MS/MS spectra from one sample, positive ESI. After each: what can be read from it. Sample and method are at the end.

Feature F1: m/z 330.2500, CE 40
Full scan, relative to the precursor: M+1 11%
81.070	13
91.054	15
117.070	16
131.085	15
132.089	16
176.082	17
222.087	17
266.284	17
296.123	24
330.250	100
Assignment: Small ions: 117.070 C9H9+, 91.054 C7H7+, 81.070 C6H9+. Possible markers: 91.054 (benzyl or tropylium). Retention 9.1 min.

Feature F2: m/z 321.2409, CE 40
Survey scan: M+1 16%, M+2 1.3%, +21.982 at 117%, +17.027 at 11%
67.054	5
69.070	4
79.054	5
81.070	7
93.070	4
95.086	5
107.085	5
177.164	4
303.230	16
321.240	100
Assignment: Mass differences fit H2O to 303.230. Small ions: 107.085 C8H11+, 95.086 C7H11+, 93.070 C7H9+, 81.070 C6H9+, 79.054 C6H7+, 69.070 C5H9+, 67.054 C5H7+. Retention 9.1 min.

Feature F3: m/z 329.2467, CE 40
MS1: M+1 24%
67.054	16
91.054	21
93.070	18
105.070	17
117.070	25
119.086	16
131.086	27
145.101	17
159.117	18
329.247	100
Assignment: Probably FA 22:5;O, C22H34O3, as [M+H-H2O]+. Retention 9.1 min.
Assigned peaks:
  m/z 67.054 C5H7+
  m/z 91.054 C7H7+
  m/z 93.070 C7H9+
  m/z 105.070 C8H9+
  m/z 117.070 C9H9+
  m/z 119.086 C9H11+
  m/z 131.086 C10H11+
  m/z 145.101 C11H13+
  m/z 159.117 C12H15+
  m/z 329.247 C22H33O2+ (precursor)

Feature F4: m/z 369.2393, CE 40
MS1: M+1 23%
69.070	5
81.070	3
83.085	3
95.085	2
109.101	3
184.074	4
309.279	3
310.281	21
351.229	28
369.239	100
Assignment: Tentative composition C22H34NaO3+. This spectrum alone may not be enough to confirm it. Retention 9.1 min.
Assigned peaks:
  m/z 69.070 C5H9+
  m/z 81.070 C6H9+
  m/z 83.085 C6H11+
  m/z 95.085 C7H11+
  m/z 109.101 C8H13+
  m/z 351.229 C22H32NaO2+ (H2O lost)
  m/z 369.239 C22H34NaO3+ (precursor)

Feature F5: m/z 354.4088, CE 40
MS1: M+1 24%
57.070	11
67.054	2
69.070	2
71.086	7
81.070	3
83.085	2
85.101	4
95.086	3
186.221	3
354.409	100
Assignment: Tentative composition C24H52N+. Retention 9.1 min.
Assigned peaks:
  m/z 57.070 C4H9+
  m/z 69.070 C5H9+
  m/z 71.086 C5H11+
  m/z 83.085 C6H11+
  m/z 85.101 C6H13+
  m/z 186.221 C12H28N+
  m/z 354.409 C24H52N+ (precursor)

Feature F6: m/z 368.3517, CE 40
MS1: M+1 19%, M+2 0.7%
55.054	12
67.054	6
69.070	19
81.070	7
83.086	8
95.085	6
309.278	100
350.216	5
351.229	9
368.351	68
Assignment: A weak lead: FA 18:1 ester of choline, C23H46NO2, [M]+. Retention 9.1 min.
Assigned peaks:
  m/z 55.054 C4H7+
  m/z 67.054 C5H7+
  m/z 69.070 C5H9+
  m/z 81.070 C6H9+
  m/z 83.086 C6H11+
  m/z 95.085 C7H11+
  m/z 309.278 C20H37O2+ (C3H9N lost)
  m/z 368.351 C23H46NO2+ (precursor)

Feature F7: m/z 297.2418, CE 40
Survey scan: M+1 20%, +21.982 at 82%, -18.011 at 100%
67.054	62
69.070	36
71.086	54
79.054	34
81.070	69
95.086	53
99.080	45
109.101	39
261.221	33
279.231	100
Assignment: A weak lead: FA 18:2;O, C18H32O3, [M+H]+. Retention 9.1 min.
Assigned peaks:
  m/z 67.054 C5H7+
  m/z 69.070 C5H9+
  m/z 71.086 C5H11+
  m/z 79.054 C6H7+
  m/z 81.070 C6H9+
  m/z 95.086 C7H11+
  m/z 99.080 C6H11O+
  m/z 109.101 C8H13+
  m/z 261.221 C18H29O+ (2 H2O lost)
  m/z 279.231 C18H31O2+ (H2O lost)

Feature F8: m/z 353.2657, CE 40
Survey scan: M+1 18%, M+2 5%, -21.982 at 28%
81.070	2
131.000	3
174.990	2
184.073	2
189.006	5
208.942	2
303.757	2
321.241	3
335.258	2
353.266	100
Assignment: Small ions: 81.070 C6H9+. Retention 9.1 min.

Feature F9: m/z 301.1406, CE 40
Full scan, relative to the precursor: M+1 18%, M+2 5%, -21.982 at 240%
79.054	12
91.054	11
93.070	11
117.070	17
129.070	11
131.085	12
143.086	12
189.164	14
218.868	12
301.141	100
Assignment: Tentative composition C16H22NaO4+. Retention 9.2 min.
Assigned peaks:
  m/z 79.054 C6H7+
  m/z 91.054 C7H7+
  m/z 93.070 C7H9+
  m/z 117.070 C9H9+
  m/z 129.070 C10H9+
  m/z 131.085 C10H11+
  m/z 143.086 C11H11+
  m/z 189.164 C14H21+
  m/z 301.141 C16H22NaO4+ (precursor)

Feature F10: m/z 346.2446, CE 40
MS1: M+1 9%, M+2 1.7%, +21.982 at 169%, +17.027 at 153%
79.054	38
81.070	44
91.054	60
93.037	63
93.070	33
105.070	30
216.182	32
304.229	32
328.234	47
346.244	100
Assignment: Ion formula C22H33O3+; adduct and structure open. The selected precursor is its M+1 isotope peak. Retention 9.2 min.

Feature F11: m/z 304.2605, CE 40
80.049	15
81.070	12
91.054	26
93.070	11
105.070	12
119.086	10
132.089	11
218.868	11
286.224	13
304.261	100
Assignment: Small ions: 93.070 C7H9+, 91.054 C7H7+, 81.070 C6H9+, 80.049 C5H6N+. Possible markers: 91.054 (benzyl or tropylium). The spectrum may be mixed. Retention 9.2 min.

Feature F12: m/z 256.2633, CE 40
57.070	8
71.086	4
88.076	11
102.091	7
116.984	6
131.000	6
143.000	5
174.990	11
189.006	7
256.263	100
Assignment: Tentatively Palmitamide, CCCCCCCCCCCCCCCC(N)=O or a related isomer (C16H33NO, [M+H]+). The spectrum may be mixed. Retention 9.2 min.

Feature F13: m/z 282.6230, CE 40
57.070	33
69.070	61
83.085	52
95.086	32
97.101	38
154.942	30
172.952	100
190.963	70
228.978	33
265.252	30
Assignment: Small ions: 69.070 C5H9+, 57.070 C4H9+. The spectrum may be mixed. Retention 9.3 min.

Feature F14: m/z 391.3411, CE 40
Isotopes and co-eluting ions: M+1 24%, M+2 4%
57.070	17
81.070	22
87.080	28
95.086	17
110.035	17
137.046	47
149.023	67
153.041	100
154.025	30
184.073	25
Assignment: Tentative composition C22H47O5+. This spectrum alone may not be enough to confirm it. Retention 9.3 min.

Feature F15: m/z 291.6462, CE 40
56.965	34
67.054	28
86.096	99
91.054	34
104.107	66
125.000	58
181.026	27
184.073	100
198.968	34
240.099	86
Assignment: Reads as multiply charged ion. This ion alone may not settle the call. The spectrum may be mixed. Retention 9.3 min.

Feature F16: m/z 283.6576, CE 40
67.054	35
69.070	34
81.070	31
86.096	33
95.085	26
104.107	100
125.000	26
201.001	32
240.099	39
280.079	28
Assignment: Reads as multiply charged ion. This ion alone may not settle the call. The spectrum may be mixed. Retention 9.3 min.

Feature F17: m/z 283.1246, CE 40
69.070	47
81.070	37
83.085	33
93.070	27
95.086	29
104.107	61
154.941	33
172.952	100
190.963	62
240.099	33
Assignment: Small ions: 104.107 C5H14NO+, 95.086 C7H11+, 93.070 C7H9+, 83.085 C6H11+, 81.070 C6H9+, 69.070 C5H9+. Possible markers: 104.107 (choline). The spectrum may be mixed. Retention 9.3 min.

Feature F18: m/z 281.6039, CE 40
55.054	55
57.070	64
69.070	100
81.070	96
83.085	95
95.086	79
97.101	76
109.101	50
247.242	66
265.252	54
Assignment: Small ions: 81.070 C6H9+, 69.070 C5H9+, 57.070 C4H9+, 55.054 C4H7+. The spectrum may be mixed. Retention 9.3 min.

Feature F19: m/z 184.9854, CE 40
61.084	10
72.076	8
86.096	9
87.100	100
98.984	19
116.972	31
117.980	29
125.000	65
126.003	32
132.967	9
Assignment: Reads as inorganic or metal-containing ion. This scan alone may not settle the call. The spectrum may be mixed. Retention 9.3 min.

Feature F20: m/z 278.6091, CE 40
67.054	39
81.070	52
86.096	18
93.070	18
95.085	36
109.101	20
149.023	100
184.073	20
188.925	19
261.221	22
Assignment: Small ions: 67.054 C5H7+. The spectrum may be mixed. Retention 9.3 min.

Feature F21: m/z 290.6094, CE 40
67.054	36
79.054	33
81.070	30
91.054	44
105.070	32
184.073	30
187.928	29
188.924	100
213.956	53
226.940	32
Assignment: Reads as multiply charged ion. This ion alone may not settle the call. The spectrum may be mixed. Retention 9.3 min.

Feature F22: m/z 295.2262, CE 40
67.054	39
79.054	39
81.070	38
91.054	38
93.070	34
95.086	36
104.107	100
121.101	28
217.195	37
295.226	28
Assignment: Small ions: 121.101 C9H13+, 104.107 C5H14NO+, 95.086 C7H11+, 93.070 C7H9+, 91.054 C7H7+, 81.070 C6H9+, 79.054 C6H7+, 67.054 C5H7+. Possible markers: 104.107 (choline), 91.054 (benzyl or tropylium). The spectrum may be mixed. Retention 9.3 min.

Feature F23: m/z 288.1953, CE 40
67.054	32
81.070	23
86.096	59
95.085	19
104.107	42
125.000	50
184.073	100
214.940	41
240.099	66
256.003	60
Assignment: Small ions: 104.107 C5H14NO+, 95.085 C7H11+, 86.096 C5H12N+, 81.070 C6H9+, 67.054 C5H7+. Possible markers: 104.107 (choline). The spectrum may be mixed. Retention 9.3 min.

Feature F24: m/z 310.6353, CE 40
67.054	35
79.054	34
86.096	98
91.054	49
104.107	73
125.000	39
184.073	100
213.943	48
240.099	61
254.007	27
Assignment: Small ions: 104.107 C5H14NO+, 91.054 C7H7+, 86.096 C5H12N+, 79.054 C6H7+, 67.054 C5H7+. Possible markers: 104.107 (choline), 91.054 (benzyl or tropylium). The spectrum may be mixed. Retention 9.4 min.

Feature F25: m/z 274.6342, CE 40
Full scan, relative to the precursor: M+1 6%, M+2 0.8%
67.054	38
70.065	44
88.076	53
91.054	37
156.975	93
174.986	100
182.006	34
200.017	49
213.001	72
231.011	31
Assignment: Small ions: 70.065 C4H8N+, 67.054 C5H7+. Possible markers: 70.065 (proline immonium). Retention 9.4 min.

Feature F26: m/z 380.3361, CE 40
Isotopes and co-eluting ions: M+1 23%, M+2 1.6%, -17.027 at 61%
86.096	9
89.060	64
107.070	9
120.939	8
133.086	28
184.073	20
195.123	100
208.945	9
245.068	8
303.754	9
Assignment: Tentatively 3,6,9,12-Tetraoxatetracosan-1-ol, CCCCCCCCCCCCOCCOCCOCCOCCO or a related isomer (C20H42O5, [M+NH4]+). Class: Organooxygen compounds. Retention 9.4 min.
Ranked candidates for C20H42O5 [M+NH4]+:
  0.65 3,6,9,12-Tetraoxatetracosan-1-ol, CCCCCCCCCCCCOCCOCCOCCOCCO
  0.09 2-[2-[2-(2-dodecan-2-yloxyethoxy)ethoxy]ethoxy]ethanol, CCCCCCCCCCC(C)OCCOCCOCCOCCO
  0.06 2-[2-[2-(2-dodecan-3-yloxyethoxy)ethoxy]ethoxy]ethanol, CCCCCCCCCC(CC)OCCOCCOCCOCCO
  0.20 none of these
Assigned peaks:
  m/z 107.070 C4H11O3+
  m/z 195.123 C8H19O5+

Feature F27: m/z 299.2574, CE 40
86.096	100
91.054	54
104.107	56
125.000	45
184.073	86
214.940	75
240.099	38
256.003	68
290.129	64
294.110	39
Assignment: Small ions: 91.054 C7H7+, 86.096 C5H12N+. Possible markers: 91.054 (benzyl or tropylium). The spectrum may be mixed. Retention 9.4 min.

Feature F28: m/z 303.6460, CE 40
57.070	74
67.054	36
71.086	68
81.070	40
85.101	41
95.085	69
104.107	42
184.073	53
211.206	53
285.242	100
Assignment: Reads as multiply charged ion. This ion alone may not settle the call. The spectrum may be mixed. Retention 9.4 min.

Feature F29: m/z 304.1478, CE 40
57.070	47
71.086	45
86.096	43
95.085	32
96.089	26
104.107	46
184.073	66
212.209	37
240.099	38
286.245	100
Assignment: Small ions: 104.107 C5H14NO+, 95.085 C7H11+, 86.096 C5H12N+, 71.086 C5H11+, 57.070 C4H9+. Possible markers: 104.107 (choline). The spectrum may be mixed. Retention 9.4 min.

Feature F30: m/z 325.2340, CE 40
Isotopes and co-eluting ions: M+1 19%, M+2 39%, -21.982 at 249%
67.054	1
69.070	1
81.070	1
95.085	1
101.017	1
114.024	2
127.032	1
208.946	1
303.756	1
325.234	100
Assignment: Ion formula C17H34NaO4+; adduct and structure open. This ion alone may not settle the call. Retention 9.4 min.

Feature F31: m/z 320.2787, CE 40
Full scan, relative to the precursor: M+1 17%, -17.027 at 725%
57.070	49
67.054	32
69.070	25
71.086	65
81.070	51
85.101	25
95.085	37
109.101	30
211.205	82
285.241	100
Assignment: Ion C17H38NO4+, likely [M+NH4]+ of C17H34O4; structure open. Class: Glycerolipids. Retention 9.4 min.
Assigned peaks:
  m/z 57.070 C4H9+
  m/z 67.054 C5H7+
  m/z 69.070 C5H9+
  m/z 71.086 C5H11+
  m/z 81.070 C6H9+
  m/z 85.101 C6H13+
  m/z 95.085 C7H11+
  m/z 109.101 C8H13+
  m/z 211.205 C14H27O+
  m/z 285.241 C17H33O3+ (H2O + NH3 lost)

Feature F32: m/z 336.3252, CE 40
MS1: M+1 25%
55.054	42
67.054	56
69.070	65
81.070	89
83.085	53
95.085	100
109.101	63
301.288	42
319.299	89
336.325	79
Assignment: A weak lead: FA 22:2 amide, C22H41NO, [M+H]+. Retention 9.4 min.
Assigned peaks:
  m/z 55.054 C4H7+
  m/z 67.054 C5H7+
  m/z 69.070 C5H9+
  m/z 81.070 C6H9+
  m/z 83.085 C6H11+
  m/z 95.085 C7H11+
  m/z 109.101 C8H13+
  m/z 301.288 C22H37+ (H2O + NH3 lost)
  m/z 319.299 C22H39O+ (NH3 lost)
  m/z 336.325 C22H42NO+ (precursor)

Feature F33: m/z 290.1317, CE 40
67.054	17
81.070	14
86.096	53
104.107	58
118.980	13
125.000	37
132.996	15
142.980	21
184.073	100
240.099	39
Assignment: Small ions: 104.107 C5H14NO+, 86.096 C5H12N+, 81.070 C6H9+, 67.054 C5H7+. Possible markers: 104.107 (choline). The spectrum may be mixed. Retention 9.4 min.

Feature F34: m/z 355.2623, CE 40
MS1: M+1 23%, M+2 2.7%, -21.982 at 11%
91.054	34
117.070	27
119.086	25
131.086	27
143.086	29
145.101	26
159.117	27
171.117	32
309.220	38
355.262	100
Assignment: Mass differences fit C2H6O to 309.220. Small ions: 171.117 C13H15+, 159.117 C12H15+, 145.101 C11H13+, 143.086 C11H11+, 131.086 C10H11+, 119.086 C9H11+, 117.070 C9H9+, 91.054 C7H7+. Possible markers: 91.054 (benzyl or tropylium). Retention 9.4 min.

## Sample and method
Species: Homo sapiens
Mass spectrometer: Thermo Q Exactive HF-X Orbitrap
Method: reversed phase C18, positive mode
Material: monocytes (cultured cells)
Treatment: beta-glucan
Sample: sample source: Cultured cells; chromatography: Reversed phase; ACQUITY UPLC BEH C18 (100 x 2.1mm,1.7um)
Study: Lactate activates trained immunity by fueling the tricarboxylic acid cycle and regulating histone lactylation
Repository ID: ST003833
